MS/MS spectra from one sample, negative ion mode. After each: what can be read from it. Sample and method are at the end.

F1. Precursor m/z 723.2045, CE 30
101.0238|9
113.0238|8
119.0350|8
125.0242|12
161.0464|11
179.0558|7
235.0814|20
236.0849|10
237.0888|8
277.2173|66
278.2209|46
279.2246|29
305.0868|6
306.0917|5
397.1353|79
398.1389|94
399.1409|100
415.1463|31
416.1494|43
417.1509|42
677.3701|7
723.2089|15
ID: Small ions: 125.0242 C6H5O3-, 119.0350 C4H7O4-, 113.0238 C5H5O3-, 101.0238 C4H5O3-. No confident formula. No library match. The spectrum may be mixed. tR 6.4 min.

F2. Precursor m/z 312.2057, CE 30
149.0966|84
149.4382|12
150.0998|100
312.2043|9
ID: The ion is C21H27O2-. What was isolated is the M+1 isotope of that ion. tR 6.4 min.

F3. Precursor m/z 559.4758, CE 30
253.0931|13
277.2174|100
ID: Tentatively CCC=CCC=CCC=CCCCCCCCC(=O)OC(CCCCCCCC)CCCCCCCCC(=O)O or a related isomer (C36H64O4, [M-H]-). Estimated probability 0.52. The spectrum may be mixed. tR 6.5 min.
Assigned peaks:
277.2174: C18H29O2-
Chance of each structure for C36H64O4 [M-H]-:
30% CCC=CCC=CCC=CCCCCCCCC(=O)OC(CCCCCCCCCCCCCCC)CC(=O)O
7% CCC=CCC=CCC=CCCCCCCCC(=O)OC(CCCCCC)CCCCCCCCCCC(=O)O
6% CCC=CCC=CCC=CCCCCCCCC(=O)OC(CCCCCCCCC)CCCCCCCC(=O)O
4% CCC=CCC=CCC=CCCCCCCCC(=O)OC(CCCCCCCCCCCCCCCC)C(=O)O
3% CCC=CCC=CCC=CCCCCCCCC(=O)OC(CCCCCCCC)CCCCCCCCC(=O)O
50% none of these

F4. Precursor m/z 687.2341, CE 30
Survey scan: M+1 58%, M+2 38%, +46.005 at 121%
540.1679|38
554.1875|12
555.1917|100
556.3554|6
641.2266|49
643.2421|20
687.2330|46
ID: Precursor loses CO2 to 643.2421, CH2O2 to 641.2266, C5H8O4 to 555.1917. Ranked ion formulas (unconfirmed): C34H40ClN2O11-, score 0.18. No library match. tR 6.5 min.

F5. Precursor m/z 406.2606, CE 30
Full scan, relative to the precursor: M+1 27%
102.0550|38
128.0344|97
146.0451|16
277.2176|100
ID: Ion formula probably C23H36NO5-. This scan alone may not settle the call. Estimated probability 0.88. tR 6.5 min.
Assigned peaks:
102.0550: C4H8NO2-
128.0344: C5H6NO3-
146.0451: C5H8NO4-
277.2176: C18H29O2-

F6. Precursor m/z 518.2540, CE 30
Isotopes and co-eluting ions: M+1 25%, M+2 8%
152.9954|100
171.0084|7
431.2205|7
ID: Lipid LPS 18:3 (C24H42NO9P, [M-H]-); chains and positions are not fixed. Estimated probability 0.96. tR 6.6 min.
Assigned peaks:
152.9954: C3H6O5P-
431.2205: C21H36O7P- (C3H5NO2 lost)

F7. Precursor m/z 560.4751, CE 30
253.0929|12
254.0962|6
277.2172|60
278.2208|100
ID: Ion formula probably C36H63O4-. What was isolated is the M+1 isotope of that ion. The spectrum may be mixed. tR 6.6 min.

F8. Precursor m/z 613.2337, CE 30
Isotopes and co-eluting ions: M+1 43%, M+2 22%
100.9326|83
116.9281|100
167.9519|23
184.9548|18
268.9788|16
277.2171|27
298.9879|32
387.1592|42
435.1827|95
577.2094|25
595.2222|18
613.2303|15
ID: Precursor loses H2O to 595.2222, 2 H2O to 577.2094. No confident formula. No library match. tR 6.6 min.

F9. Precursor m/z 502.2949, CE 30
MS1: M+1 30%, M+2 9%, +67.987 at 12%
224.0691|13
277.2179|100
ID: Ion formula probably C25H45NO7P-. Likely class: Glycerophospholipids. Estimated probability 0.76. tR 6.7 min.
Assigned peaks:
224.0691: C7H15NO5P-
277.2179: C18H29O2-

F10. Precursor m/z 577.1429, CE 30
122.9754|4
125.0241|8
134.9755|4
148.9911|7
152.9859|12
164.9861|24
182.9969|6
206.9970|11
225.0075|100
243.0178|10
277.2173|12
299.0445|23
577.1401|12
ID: Ranked ion formulas (unconfirmed): C24H33O12S2-, score 0.86. Top candidate: [M-H]- of C24H34O12S2. Under C24H33O12S2-: peaks explained: 299.0445 C9H15O9S-, 277.2173 C18H29O2-, 243.0178 C6H11O8S-, 225.0075 C6H9O7S-, 206.9970 C6H7O6S-, 182.9969 C4H7O6S-, 164.9861 C4H5O5S-, 152.9859 C3H5O5S-, 148.9911 C4H5O4S-, 125.0241 C6H5O3-. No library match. The spectrum may be mixed. tR 6.7 min.

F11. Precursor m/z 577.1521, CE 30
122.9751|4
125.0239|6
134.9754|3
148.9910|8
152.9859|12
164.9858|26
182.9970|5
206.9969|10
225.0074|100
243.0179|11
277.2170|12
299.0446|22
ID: Ranked ion formulas (unconfirmed): C31H29O9S-, score 0.10. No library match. The spectrum may be mixed. tR 6.7 min.

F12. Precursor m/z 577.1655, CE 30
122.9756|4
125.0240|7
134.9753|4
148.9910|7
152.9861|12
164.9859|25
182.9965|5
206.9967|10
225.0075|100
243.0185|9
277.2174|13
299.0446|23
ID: Ranked ion formulas (unconfirmed): C19H34N2O16P-, score 0.56; C30H29N2O8S-, score 0.43. Top candidate: [M-H]- of C19H35N2O16P. Under C19H34N2O16P-: fragments: 277.2174 C18H29O2-, 243.0185 C8H8N2O5P-, 225.0075 C8H6N2O4P-, 182.9965 C6H4N2O3P-, 125.0240 C6H5O3-. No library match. The spectrum may be mixed. tR 6.7 min.

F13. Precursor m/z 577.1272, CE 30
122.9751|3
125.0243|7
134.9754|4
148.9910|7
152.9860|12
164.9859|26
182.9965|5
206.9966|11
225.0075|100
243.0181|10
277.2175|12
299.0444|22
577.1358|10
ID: Small ions: 125.0243 C6H5O3-. Ranked ion formulas (unconfirmed): C20H33O15S2-, score 0.08. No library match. The spectrum may be mixed. tR 6.8 min.

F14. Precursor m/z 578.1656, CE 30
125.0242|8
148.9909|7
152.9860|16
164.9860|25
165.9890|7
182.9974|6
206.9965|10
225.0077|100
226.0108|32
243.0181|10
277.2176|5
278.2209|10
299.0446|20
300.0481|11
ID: Small ions: 125.0242 C6H5O3-. Ranked ion formulas (unconfirmed): C22H32N3O13S-, score 0.17. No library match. The spectrum may be mixed. tR 6.8 min.

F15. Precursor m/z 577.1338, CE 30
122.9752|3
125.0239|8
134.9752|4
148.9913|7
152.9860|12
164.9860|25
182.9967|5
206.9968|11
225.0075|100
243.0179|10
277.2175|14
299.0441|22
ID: Ranked ion formulas (unconfirmed): C26H29N2O9S2-, score 0.17. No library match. The spectrum may be mixed. tR 6.8 min.

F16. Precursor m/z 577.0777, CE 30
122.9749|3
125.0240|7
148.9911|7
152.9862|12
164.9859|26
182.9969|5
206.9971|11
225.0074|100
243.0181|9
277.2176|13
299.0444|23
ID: No confident formula. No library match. The spectrum may be mixed. tR 6.8 min.

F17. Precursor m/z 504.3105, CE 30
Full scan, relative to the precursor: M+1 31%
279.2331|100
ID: The ion is C25H47NO7P-. This ion alone may not settle the call. Estimated probability 0.98. tR 6.8 min.
Assigned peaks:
279.2331: C18H31O2-

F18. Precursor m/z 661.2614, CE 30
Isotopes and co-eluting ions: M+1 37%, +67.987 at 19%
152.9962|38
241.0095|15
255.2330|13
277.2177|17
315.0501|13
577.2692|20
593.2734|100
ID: A weak lead: LPI 18:3, C27H47O12P, [M-H+HCOONa]-. This ion alone may not settle the call. Estimated probability 0.61. tR 6.8 min.
Assigned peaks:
241.0095: C4H11NaO8P-
255.2330: C16H31O2-
277.2177: C18H29O2-
315.0501: C16H11O7-
593.2734: C27H46O12P- (CHNaO2 lost)

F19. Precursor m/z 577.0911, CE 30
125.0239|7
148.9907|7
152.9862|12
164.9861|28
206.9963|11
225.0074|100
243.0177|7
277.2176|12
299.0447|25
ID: Ranked ion formulas (unconfirmed): C19H29O16S2-, score 0.11. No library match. The spectrum may be mixed. tR 6.9 min.

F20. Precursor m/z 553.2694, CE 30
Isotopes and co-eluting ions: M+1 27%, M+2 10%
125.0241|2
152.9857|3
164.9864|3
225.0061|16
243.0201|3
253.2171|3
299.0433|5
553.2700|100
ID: The ion is C25H45O11S-. tR 6.9 min.

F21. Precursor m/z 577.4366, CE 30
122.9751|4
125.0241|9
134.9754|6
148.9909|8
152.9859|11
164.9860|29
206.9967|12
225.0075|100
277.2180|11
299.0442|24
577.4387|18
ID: Small ions: 125.0241 C6H5O3-. Ranked ion formulas (unconfirmed): C30H62N2O6P-, score 0.17. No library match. The spectrum may be mixed. tR 6.9 min.

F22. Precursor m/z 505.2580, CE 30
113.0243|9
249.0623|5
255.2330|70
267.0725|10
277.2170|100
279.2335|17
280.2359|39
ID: A weak lead: LPG 18:3, C24H43O9P, [M-H]-. Estimated probability 0.51. The spectrum may be mixed. tR 7.0 min.
Assigned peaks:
113.0243: C5H5O3-
255.2330: C16H31O2-
277.2170: C18H29O2-
279.2335: C18H31O2-

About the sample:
Source: Ipomoea batatas
Instrument: Shimadzu LCMS-9030
Strain: Blesbok
Extract: 80% methanol
Method: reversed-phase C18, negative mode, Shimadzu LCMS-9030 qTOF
Material: leaves
Sample: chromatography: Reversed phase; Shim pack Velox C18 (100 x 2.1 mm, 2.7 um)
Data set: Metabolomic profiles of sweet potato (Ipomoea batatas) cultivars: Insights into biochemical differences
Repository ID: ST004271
